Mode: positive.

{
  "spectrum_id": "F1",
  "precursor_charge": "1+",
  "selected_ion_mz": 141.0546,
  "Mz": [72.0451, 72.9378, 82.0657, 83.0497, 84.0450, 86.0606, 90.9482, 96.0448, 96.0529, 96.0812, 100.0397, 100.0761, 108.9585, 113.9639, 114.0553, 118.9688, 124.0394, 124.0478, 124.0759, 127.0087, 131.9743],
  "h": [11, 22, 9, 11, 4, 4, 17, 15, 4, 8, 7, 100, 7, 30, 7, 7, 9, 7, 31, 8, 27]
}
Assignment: Likely formula C7H8O3 ([M+H]+, ion C7H9O3+). Much of the strong signal is not assigned to this ion. Retention 4.1 min.

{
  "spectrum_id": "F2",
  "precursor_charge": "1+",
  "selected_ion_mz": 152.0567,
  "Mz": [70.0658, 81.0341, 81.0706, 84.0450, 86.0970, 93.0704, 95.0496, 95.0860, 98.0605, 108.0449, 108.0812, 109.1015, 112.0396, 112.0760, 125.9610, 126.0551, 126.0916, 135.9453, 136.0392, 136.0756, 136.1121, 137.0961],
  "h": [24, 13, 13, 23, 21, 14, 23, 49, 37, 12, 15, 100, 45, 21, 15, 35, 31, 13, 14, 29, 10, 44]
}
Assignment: Ion formula probably C5H6N5O+. A better scan would help confirm this. Much of the strong signal is not assigned to this ion. Retention 4.1 min.

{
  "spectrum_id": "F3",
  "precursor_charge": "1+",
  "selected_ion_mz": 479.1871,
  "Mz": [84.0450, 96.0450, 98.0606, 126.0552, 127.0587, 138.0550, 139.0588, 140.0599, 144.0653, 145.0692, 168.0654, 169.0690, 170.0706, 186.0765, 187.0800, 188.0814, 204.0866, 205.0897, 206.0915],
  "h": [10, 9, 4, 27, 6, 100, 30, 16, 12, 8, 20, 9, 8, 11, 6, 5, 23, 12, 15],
  "label": ["C4H6NO+", "C5H6NO+", "", "C6H8NO2+", "", "C7H8NO2+", "", "", "C6H10NO3+", "", "C8H10NO3+", "", "", "C8H12NO4+", "", "", "C8H14NO5+", "C15H11N+•", ""]
}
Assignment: Likely (NAG)(NAM)-None, CC(=O)NC1C(OC2C(CO)OC(O)C(NC(C)=O)C2OC(C)C(=O)O)OC(CO)C(O)C1O or a close isomer (C19H32N2O13, [M+H-H2O]+). (p = 0.78). Retention 4.1 min.
Structure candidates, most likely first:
- 0.12 (NAG)(NAM)-None, CC(=O)NC1C(OC2C(CO)OC(O)C(NC(C)=O)C2OC(C)C(=O)O)OC(CO)C(O)C1O as [M+H-H2O]+
- 0.04 (NAG)(anNAM)-None, CC(=O)NC1C(OC2C3COC(O3)C(NC(C)=O)C2OC(C)C(=O)O)OC(CO)C(O)C1O as [M+H]+
- 0.84 none of these

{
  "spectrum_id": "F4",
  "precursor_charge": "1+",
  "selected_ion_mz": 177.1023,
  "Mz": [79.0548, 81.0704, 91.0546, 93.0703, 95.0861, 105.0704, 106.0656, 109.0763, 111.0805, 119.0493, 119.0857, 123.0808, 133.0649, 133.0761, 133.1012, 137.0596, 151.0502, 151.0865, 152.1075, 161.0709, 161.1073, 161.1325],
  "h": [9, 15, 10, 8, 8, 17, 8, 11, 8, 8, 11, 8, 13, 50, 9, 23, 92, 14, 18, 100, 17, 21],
  "label": ["C6H7+ loss of C4H6N2O", "C6H9+ loss of C4H4N2O", "C7H7+ loss of C3H6N2O", "C7H9+ loss of C3H4N2O", "C7H11+ loss of C3H2N2O", "C8H9+ loss of C2H4N2O", "C7H8N+ loss of C3H5NO", "C6H9N2+ loss of C4H4O", "C7H11O+ loss of C3H2N2", "C8H7O+ loss of C2H6N2", "C9H11+ loss of CH2N2O", "C8H11O+ loss of C2H2N2", "C9H9O+ loss of CH4N2", "C8H9N2+ loss of C2H4O", "", "", "", "C8H11N2O+ loss of C2H2", "", "C9H9N2O+ loss of CH4", "", ""]
}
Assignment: Ion formula probably C10H13N2O+. (p = 0.87). Retention 4.1 min.

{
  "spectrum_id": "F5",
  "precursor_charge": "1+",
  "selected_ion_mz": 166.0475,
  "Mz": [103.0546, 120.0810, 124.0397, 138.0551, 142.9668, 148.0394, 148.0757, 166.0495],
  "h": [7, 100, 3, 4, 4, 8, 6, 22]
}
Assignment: Ion formula probably C8H8NO3+. Much of the strong signal is not assigned to this ion. Retention 4.1 min.

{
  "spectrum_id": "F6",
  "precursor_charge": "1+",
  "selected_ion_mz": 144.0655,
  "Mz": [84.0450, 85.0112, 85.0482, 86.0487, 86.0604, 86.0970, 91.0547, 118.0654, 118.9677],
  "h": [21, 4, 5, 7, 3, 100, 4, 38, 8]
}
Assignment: Ion formula probably C6H10NO3+. Possibly formed in the source. Much of the strong signal is not assigned to this ion. Retention 4.2 min.

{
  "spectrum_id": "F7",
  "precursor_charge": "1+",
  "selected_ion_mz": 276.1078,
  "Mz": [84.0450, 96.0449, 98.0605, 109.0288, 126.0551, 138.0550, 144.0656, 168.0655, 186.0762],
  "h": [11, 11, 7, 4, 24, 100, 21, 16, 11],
  "label": ["C4H6NO+", "C5H6NO+", "C5H8NO+", "C6H5O2+", "C6H8NO2+", "C7H8NO2+", "C6H10NO3+", "C8H10NO3+", "C8H12NO4+ loss of C3H6O3"]
}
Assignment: Likely N-Acetylmuramic Acid, CC(=O)NC1C(O)OC(CO)C(O)C1OC(C)C(=O)O (C11H19NO8, [M+H-H2O]+). Likely class: Organooxygen compounds. (p = 0.77). Retention 4.2 min.
Structure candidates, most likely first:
- 0.77 N-Acetylmuramic Acid, CC(=O)NC1C(O)OC(CO)C(O)C1OC(C)C(=O)O as [M+H-H2O]+
- 0.13 CC(O)=NC1C2OCC(O2)C(O)C1OC(C)C(=O)O as [M+H]+
- 0.10 none of these

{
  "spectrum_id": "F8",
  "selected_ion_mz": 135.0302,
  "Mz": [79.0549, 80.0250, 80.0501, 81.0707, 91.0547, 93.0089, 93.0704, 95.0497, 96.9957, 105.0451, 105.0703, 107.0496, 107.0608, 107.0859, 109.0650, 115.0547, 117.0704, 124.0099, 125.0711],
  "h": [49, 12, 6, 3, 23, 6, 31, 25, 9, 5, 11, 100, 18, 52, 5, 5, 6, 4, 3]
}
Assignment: Ion formula probably C5H3N4O+. Another ion of the same compound would help confirm this. Much of the strong signal is not assigned to this ion. Retention 4.2 min.

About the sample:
Organism: Streptomyces scabies
Mass spectrometer: Q Exactive
Run details: extract: methanol; medium: MYM; genotype: wild type
Study: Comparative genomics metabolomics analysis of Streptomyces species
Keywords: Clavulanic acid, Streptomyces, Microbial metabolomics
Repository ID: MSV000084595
